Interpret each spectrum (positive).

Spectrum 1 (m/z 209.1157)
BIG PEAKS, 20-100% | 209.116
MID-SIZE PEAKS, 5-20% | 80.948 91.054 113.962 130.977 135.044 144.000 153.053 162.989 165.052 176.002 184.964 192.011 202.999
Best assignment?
Composition C12H17O3+; not identified further. A better scan would help confirm this. Retention 342 s.

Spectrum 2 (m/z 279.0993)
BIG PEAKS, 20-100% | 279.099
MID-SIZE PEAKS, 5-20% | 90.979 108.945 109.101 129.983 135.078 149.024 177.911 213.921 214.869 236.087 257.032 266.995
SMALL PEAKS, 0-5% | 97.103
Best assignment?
By mass alone: 109.101 C8H13+. Retention 370 s.

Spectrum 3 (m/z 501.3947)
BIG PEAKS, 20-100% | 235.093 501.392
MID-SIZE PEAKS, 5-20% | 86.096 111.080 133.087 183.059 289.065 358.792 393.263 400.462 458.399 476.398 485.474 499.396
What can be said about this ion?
By mass alone: 111.080 C7H11O+, 86.096 C5H12N+. Retention 790 s.

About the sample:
Organism or sample type: Homo sapiens
MS platform: maXis 4G
Preparation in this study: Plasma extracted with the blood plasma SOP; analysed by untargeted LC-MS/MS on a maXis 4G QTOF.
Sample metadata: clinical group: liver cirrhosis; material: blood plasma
Dataset: Nobel twin study blood plasma
